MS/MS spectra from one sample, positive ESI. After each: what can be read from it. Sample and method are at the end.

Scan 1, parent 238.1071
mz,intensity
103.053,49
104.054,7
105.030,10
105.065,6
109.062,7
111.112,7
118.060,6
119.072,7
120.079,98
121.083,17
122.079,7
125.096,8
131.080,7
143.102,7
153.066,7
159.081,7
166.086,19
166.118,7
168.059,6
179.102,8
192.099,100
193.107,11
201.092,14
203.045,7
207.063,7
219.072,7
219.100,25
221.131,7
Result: Tentatively N-lactoyl-phenylalanine, CC(O)C(=O)NC(Cc1ccccc1)C(=O)O or a related isomer (C12H15NO4, [M+H]+). Class: Carboxylic acids and derivatives. Confidence 0.58. Elutes at 165 s.
Possible structures for C12H15NO4 [M+H]+ (probability): N-lactoyl-phenylalanine, CC(O)C(=O)NC(Cc1ccccc1)C(=O)O (43%); 2-[(2-methoxyacetyl)amino]-3-phenylpropanoic acid, COCC(=O)NC(Cc1ccccc1)C(=O)O (8%); 2-(ethoxycarbonylamino)-3-phenylpropanoic acid, CCOC(=O)NC(Cc1ccccc1)C(=O)O (4%); something else (45%)

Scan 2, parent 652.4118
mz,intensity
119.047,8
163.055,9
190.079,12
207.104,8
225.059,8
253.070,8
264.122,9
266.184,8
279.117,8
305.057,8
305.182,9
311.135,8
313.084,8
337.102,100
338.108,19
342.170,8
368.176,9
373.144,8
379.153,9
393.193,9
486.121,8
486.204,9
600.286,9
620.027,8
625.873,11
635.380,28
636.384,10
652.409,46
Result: Ion formula C28H62NO15+; adduct and structure open. This scan alone may not settle the call. Elutes at 179 s.

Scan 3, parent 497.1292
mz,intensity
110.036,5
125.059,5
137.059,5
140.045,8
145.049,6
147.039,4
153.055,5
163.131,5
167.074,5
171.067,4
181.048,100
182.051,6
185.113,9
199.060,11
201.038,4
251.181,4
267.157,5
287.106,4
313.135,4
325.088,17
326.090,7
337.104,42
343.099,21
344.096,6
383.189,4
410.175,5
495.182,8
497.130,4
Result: Tentatively COc1cc(C(=O)OCC2OC(Oc3cc(C(=O)O)ccc3O)C(O)C(O)C2O)cc(OC)c1O or a related isomer (C22H24O13, [M+H]+). Class: Tannins. Confidence 0.52. Elutes at 173 s.

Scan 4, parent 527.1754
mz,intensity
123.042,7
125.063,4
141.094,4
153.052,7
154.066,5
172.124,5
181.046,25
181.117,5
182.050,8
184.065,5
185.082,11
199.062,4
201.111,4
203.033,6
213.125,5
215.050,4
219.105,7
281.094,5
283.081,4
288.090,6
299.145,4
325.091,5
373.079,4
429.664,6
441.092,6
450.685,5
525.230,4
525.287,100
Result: Tentative composition C24H31O13+. This scan alone may not settle the call. Much of the strong signal is not assigned to this ion. Elutes at 164 s.

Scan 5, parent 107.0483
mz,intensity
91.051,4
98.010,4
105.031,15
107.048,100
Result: Tentative composition C7H7O+. Possibly formed in the source. Elutes at 167 s.

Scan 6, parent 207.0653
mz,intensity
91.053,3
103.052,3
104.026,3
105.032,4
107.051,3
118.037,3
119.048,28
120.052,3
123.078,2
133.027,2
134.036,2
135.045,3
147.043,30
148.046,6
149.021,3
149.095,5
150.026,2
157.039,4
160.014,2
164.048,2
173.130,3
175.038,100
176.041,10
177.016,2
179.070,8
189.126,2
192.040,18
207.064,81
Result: Likely Sinapic acid, COc1cc(C=CC(=O)O)cc(OC)c1O (C11H12O5, [M+H-H2O]+). Class: Cinnamic acids and derivatives. Confidence 0.81. Elutes at 166 s.
Possible structures for C11H12O5 [M+H-H2O]+ (probability): Sinapic acid, COc1cc(C=CC(=O)O)cc(OC)c1O (81%); something else (19%)

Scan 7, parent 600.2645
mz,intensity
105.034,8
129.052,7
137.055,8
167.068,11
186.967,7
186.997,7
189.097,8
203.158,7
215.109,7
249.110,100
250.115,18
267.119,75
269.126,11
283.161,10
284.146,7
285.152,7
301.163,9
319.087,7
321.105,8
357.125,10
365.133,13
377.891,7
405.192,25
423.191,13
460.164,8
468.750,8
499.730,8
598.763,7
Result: Tentatively Lyoniresinol 9'-glucoside, COc1cc(C2c3c(cc(OC)c(O)c3OC)CC(CO)C2COC2OC(CO)C(O)C(O)C2O)cc(OC)c1O or a related isomer (C28H38O13, [M+NH4]+). Class: Lignan glycosides. Confidence 0.56. Elutes at 162 s.
Possible structures for C28H38O13 [M+NH4]+ (probability): Lyoniresinol 9'-glucoside, COc1cc(C2c3c(cc(OC)c(O)c3OC)CC(CO)C2COC2OC(CO)C(O)C(O)C2O)cc(OC)c1O (35%); 5,5'-Dimethoxylariciresinol 4-O-glucoside, COc1cc(CC2COC(c3cc(OC)c(OC4OC(CO)C(O)C(O)C4O)c(OC)c3)C2CO)cc(OC)c1O (7%); Lyoniresinol 9-glucoside, COc1cc(C2c3c(cc(OC)c(O)c3OC)CC(COC3OC(CO)C(O)C(O)C3O)C2CO)cc(OC)c1O (4%); COc1cc(C2c3c(cc(OC)c(OC)c3O)CC(COC3OC(CO)C(O)C(O)C3O)C2CO)cc(O)c1OC (4%); something else (50%)

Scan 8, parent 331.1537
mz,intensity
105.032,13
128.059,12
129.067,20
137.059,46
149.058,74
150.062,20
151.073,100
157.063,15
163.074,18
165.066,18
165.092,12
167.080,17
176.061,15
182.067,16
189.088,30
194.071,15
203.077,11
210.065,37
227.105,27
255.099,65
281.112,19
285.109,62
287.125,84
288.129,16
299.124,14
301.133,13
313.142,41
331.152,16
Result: C19H23O5+; most likely C19H22O5 as [M+H]+. No structure assigned. Confidence 0.82. Elutes at 168 s.

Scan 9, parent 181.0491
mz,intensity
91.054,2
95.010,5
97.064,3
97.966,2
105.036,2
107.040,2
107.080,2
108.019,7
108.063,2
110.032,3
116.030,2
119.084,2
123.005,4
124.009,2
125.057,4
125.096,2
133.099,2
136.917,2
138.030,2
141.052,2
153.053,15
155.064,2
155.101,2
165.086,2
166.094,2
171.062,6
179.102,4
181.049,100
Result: Ion formula C9H9O4+; adduct and structure open. This scan alone may not settle the call. Elutes at 168 s.

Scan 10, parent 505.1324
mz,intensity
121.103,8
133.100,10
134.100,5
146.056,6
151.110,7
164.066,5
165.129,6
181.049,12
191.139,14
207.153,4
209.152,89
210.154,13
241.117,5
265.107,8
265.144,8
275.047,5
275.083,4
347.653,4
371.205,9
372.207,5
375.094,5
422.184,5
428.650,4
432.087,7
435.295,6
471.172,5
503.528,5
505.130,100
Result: Tentative composition C22H26NaO12+. This ion alone may not settle the call. Confidence 0.72. Elutes at 169 s.

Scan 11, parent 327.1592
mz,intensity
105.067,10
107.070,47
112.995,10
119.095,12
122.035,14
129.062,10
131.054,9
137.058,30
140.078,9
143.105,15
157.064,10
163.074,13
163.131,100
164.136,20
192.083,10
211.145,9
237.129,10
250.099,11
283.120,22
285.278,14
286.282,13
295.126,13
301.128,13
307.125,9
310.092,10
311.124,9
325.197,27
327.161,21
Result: Tentative composition C20H23O4+. Much of the strong signal is not assigned to this ion. Elutes at 176 s.

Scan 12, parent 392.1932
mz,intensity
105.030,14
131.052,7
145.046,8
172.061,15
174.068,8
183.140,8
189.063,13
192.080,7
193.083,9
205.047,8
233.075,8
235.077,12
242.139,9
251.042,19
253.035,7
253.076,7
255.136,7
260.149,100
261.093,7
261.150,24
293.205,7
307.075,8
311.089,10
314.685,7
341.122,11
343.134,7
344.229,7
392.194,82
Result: C18H26N5O5+; most likely C18H25N5O5 as [M+H]+. No structure assigned. This scan alone may not settle the call. Confidence 0.87. Elutes at 171 s.
Possible structures for C18H25N5O5 [M+H]+ (probability): CCCCCC(O)c1cnc2c3ncn(C4OC(CO)C(O)C4O)c3ncn12 (in silico) (16%); CCCCCC(O)C#Cc1nc(N)c2ncn(C3OC(CO)C(O)C3O)c2n1 (9%); something else (75%)

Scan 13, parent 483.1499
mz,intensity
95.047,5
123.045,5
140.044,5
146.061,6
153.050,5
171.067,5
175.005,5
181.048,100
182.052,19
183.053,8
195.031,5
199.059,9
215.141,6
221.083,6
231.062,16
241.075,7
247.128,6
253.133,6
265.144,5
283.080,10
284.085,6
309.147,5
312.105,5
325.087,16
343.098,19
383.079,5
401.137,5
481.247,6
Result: Tentative composition C22H27O12+. This ion alone may not settle the call. Confidence 0.83. Elutes at 170 s.

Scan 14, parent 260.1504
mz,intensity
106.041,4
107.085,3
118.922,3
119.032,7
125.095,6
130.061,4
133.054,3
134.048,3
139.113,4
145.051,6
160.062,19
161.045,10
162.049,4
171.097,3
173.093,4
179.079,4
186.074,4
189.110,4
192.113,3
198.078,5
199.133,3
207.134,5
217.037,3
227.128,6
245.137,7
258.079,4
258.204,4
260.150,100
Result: Tentative composition C13H18N5O+. This scan alone may not settle the call. Elutes at 171 s.

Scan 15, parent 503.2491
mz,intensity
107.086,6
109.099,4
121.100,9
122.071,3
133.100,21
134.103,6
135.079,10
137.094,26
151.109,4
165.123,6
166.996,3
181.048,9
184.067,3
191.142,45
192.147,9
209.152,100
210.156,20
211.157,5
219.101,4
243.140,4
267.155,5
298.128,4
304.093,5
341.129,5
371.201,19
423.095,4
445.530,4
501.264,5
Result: C24H39O11+; most likely C24H38O11 as [M+H]+. No structure assigned. Class: Fatty Acyls. Confidence 0.92. Elutes at 170 s.
Possible structures for C24H38O11 [M+H]+ (probability): CC1=C(C=CC(C)OC2OC(COC3OCC(O)C(O)C3O)C(O)C(O)C2O)C(C)(C)CC(=O)C1 (16%); something else (84%)

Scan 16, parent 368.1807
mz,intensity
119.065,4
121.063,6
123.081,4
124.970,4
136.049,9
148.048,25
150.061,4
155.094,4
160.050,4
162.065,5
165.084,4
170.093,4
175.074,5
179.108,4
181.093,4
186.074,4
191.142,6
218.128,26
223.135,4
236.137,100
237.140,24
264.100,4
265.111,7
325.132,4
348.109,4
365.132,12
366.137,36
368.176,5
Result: C17H26N3O6+; most likely C17H25N3O6 as [M+H]+. No structure assigned. This scan alone may not settle the call. Confidence 0.80. Elutes at 179 s.
Possible structures for C17H25N3O6 [M+H]+ (probability): CCCCCC(O)c1cnc2ccn(C3OC(CO)C(O)C3O)c(=O)n12 (in silico) (12%); something else (88%)

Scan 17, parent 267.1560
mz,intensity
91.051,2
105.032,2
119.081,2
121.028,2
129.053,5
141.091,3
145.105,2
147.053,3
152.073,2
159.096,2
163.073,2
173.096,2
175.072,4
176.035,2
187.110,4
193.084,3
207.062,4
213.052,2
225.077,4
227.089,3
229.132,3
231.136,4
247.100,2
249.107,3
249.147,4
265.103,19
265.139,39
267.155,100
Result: Tentative composition C15H23O4+. This scan alone may not settle the call. Elutes at 166 s.

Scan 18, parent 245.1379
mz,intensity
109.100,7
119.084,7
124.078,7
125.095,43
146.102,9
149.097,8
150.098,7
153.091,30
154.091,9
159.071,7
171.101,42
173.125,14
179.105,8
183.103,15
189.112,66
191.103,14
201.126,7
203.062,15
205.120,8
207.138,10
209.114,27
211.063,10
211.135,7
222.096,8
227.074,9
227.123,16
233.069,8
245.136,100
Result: Tentative composition C12H21O5+. Confidence 0.76. Elutes at 171 s.
Possible structures for C12H20O5 [M+H]+ (probability): 4-acetyl-4-propan-2-ylheptanedioic acid, CC(=O)C(CCC(=O)O)(CCC(=O)O)C(C)C (6%); something else (94%)

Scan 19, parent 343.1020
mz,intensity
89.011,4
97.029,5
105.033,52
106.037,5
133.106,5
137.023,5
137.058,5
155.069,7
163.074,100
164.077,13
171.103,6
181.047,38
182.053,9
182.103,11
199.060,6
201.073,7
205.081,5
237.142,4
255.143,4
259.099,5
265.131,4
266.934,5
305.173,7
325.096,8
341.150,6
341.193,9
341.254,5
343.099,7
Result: C15H19O9+; most likely C15H20O10 as [M+H-H2O]+. No structure assigned. This scan alone may not settle the call. Confidence 0.73. Elutes at 173 s.
Possible structures for C15H20O10 [M+H-H2O]+ (probability): COc1cc(C(=O)OCC2OC(O)C(O)C(O)C2O)cc(OC)c1O (24%); Benzoic acid + 1O, 2MeO, O-Hex, COc1cc(C(=O)OC2OC(CO)C(O)C(O)C2O)cc(OC)c1O (7%); COc1cc(C(=O)OC2C(O)OC(CO)C(O)C2O)cc(OC)c1O (4%); COc1cc(C(=O)OC2C(O)C(O)OC(CO)C2O)cc(OC)c1O (in silico) (3%); something else (62%)

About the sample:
Organism or sample type: Homo sapiens
Mass spectrometer: maXis
Study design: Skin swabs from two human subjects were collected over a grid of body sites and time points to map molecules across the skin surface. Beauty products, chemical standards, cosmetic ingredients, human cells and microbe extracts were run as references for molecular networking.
Material: skin swab
Title: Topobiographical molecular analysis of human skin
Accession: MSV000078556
